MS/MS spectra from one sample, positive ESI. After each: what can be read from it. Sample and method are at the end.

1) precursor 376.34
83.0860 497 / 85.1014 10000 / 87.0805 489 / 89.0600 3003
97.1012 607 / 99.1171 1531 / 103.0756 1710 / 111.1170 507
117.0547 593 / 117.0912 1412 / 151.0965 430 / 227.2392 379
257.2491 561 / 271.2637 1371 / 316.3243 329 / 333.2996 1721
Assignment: Low-mass fragments fit 117.0547 C5H9O3+, 111.1170 C8H15+, 99.1171 C7H15+, 97.1012 C7H13+, 89.0600 C4H9O2+, 85.1014 C6H13+. Often a marker: 89.0600 (polyethylene glycol unit); isomers are possible. Eluted at 11.1 min.

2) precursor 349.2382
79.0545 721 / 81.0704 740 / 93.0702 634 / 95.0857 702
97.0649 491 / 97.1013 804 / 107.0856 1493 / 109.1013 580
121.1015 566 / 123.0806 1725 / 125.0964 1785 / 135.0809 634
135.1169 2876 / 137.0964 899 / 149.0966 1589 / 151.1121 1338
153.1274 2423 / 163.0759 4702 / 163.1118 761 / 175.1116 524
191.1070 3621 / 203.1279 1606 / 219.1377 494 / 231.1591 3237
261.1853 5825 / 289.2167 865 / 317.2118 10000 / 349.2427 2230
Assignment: Low-mass fragments fit 149.0966 C10H13O+, 135.1169 C10H15+, 135.0809 C9H11O+, 121.1015 C9H13+, 109.1013 C8H13+, 107.0856 C8H11+, 97.1013 C7H13+, 95.0857 C7H11+, 93.0702 C7H9+, 81.0704 C6H9+, 79.0545 C6H7+. Eluted at 11.2 min.

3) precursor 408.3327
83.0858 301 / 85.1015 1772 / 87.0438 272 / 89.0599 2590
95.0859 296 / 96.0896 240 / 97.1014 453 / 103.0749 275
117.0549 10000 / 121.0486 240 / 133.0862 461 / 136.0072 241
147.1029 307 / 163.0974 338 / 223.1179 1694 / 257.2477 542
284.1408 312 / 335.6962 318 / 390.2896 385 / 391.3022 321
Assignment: Low-mass fragments fit 117.0549 C5H9O3+, 89.0599 C4H9O2+, 85.1015 C6H13+. Often a marker: 89.0599 (polyethylene glycol unit); isomers are possible. Eluted at 11.2 min.

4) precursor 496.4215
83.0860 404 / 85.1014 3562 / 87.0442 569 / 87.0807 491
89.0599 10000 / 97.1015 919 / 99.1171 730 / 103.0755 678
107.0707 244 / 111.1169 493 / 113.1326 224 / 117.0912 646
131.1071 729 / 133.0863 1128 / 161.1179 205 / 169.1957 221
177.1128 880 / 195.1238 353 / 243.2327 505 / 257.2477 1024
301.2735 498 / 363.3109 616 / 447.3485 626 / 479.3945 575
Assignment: Low-mass fragments fit 131.1071 C7H15O2+, 99.1171 C7H15+, 97.1015 C7H13+, 89.0599 C4H9O2+, 87.0442 C4H7O2+, 85.1014 C6H13+. Often a marker: 89.0599 (polyethylene glycol unit); isomers are possible. Eluted at 11.2 min.

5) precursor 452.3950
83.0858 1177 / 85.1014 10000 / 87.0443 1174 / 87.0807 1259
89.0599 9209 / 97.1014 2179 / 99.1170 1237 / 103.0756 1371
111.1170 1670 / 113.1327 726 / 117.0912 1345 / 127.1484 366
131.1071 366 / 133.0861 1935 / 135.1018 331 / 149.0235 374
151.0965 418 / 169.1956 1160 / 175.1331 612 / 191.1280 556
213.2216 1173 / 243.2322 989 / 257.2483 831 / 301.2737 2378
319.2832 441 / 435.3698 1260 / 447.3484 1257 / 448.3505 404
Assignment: Low-mass fragments fit 169.1956 C12H25+, 113.1327 C8H17+, 111.1170 C8H15+, 99.1170 C7H15+, 97.1014 C7H13+, 89.0599 C4H9O2+, 87.0807 C5H11O+, 87.0443 C4H7O2+, 85.1014 C6H13+, 83.0858 C6H11+. Often a marker: 89.0599 (polyethylene glycol unit); isomers are possible. Eluted at 11.2 min.

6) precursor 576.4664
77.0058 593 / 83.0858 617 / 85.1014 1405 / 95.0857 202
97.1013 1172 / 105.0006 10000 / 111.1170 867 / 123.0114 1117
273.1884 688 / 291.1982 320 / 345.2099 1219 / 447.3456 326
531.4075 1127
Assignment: Low-mass fragments fit 111.1170 C8H15+, 97.1013 C7H13+, 85.1014 C6H13+, 83.0858 C6H11+. Eluted at 11.3 min.

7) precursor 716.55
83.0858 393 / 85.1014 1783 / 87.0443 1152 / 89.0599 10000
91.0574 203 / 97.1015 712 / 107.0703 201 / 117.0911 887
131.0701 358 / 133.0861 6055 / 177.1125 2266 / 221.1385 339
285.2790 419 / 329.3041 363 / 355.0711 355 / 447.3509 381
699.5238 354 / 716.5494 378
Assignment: Low-mass fragments fit 97.1015 C7H13+, 89.0599 C4H9O2+, 87.0443 C4H7O2+, 85.1014 C6H13+. Often a marker: 89.0599 (polyethylene glycol unit); isomers are possible. Eluted at 11.3 min.

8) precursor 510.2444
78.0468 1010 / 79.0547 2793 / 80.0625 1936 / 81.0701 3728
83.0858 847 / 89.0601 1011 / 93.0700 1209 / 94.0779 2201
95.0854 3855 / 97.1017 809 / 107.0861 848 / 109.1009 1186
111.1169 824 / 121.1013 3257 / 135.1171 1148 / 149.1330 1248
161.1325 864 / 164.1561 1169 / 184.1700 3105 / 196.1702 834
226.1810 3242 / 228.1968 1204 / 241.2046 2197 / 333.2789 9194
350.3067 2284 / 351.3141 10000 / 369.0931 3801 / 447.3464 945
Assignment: Low-mass fragments fit 161.1325 C12H17+, 149.1330 C11H17+, 135.1171 C10H15+, 121.1013 C9H13+, 111.1169 C8H15+, 109.1009 C8H13+, 107.0861 C8H11+, 97.1017 C7H13+, 95.0854 C7H11+, 93.0700 C7H9+, 89.0601 C4H9O2+, 83.0858 C6H11+, 81.0701 C6H9+, 79.0547 C6H7+. Eluted at 11.3 min.

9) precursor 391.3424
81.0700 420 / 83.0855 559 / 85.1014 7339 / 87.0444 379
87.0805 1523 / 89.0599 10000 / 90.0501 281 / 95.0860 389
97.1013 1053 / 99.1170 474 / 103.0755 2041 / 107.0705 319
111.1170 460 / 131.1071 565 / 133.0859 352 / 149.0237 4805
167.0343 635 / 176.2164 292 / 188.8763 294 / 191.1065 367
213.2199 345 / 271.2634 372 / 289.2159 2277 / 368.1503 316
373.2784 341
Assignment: Low-mass fragments fit 131.1071 C7H15O2+, 97.1013 C7H13+, 89.0599 C4H9O2+, 85.1014 C6H13+, 83.0855 C6H11+. Often a marker: 89.0599 (polyethylene glycol unit); isomers are possible. Eluted at 11.3 min.

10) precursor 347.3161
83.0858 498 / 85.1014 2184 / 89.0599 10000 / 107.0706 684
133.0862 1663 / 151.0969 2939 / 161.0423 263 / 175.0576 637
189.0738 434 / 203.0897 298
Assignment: Low-mass fragments fit 107.0706 C4H11O3+, 89.0599 C4H9O2+, 85.1014 C6H13+. Often a marker: 89.0599 (polyethylene glycol unit); isomers are possible. Eluted at 11.3 min.

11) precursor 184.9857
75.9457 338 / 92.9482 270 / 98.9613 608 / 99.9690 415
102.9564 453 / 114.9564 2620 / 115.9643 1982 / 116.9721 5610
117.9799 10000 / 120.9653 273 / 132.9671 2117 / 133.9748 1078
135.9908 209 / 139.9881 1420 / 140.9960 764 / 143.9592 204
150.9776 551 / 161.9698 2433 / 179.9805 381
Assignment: Reads as inorganic or metal-containing ion. Eluted at 11.4 min.

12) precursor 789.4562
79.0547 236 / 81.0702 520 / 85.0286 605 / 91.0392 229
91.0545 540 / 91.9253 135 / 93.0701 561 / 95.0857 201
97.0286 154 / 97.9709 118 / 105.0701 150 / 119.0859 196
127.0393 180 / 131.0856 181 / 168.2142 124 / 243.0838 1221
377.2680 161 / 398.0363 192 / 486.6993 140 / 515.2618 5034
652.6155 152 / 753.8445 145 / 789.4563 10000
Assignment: Low-mass fragments fit 93.0701 C7H9+, 91.0545 C7H7+, 85.0286 C4H5O2+, 81.0702 C6H9+. Eluted at 11.4 min.

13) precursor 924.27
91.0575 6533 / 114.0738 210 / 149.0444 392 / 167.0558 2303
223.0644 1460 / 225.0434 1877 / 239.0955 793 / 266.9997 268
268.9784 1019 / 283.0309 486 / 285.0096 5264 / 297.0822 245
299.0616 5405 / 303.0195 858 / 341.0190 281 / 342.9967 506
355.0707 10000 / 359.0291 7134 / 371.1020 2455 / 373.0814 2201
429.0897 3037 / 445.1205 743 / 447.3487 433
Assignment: Reads as siloxane background ion. Eluted at 11.4 min.

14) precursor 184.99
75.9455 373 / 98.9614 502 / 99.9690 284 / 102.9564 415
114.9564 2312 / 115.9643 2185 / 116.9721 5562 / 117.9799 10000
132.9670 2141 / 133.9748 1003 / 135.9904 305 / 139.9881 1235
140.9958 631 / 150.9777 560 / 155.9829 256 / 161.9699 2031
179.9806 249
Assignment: Reads as inorganic or metal-containing ion. Eluted at 11.5 min.

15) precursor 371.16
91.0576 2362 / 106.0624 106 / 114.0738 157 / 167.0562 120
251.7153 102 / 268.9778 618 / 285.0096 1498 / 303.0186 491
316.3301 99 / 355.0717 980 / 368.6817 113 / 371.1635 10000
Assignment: Reads as siloxane background ion. Eluted at 11.5 min.

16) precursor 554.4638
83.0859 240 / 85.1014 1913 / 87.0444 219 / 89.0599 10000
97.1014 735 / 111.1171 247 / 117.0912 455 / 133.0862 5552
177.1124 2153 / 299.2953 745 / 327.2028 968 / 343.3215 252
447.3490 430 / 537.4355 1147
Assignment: Low-mass fragments fit 97.1014 C7H13+, 89.0599 C4H9O2+, 85.1014 C6H13+. Often a marker: 89.0599 (polyethylene glycol unit); isomers are possible. Eluted at 11.6 min.

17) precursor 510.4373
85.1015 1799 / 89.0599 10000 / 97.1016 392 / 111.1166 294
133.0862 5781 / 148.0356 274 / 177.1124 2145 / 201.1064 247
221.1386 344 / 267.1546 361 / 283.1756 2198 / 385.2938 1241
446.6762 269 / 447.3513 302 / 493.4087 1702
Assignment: Low-mass fragments fit 89.0599 C4H9O2+, 85.1015 C6H13+. Often a marker: 89.0599 (polyethylene glycol unit); isomers are possible. Eluted at 11.6 min.

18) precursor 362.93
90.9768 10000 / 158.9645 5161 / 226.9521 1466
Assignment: Probably not a sample metabolite as such: salt cluster ion, C2H9O10SNa6+. Eluted at 11.7 min.

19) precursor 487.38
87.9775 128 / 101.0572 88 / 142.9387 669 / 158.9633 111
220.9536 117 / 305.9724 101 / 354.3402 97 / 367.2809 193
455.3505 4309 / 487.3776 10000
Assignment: Unknown. Eluted at 11.7 min.

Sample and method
Study organism: Pseudonitzschia
MS platform: Q-Exactive
Extract: unfiltered
Material: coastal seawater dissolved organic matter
Setting: coastal seawater site
Title: Pseudonitzschia Metabolomes
Repository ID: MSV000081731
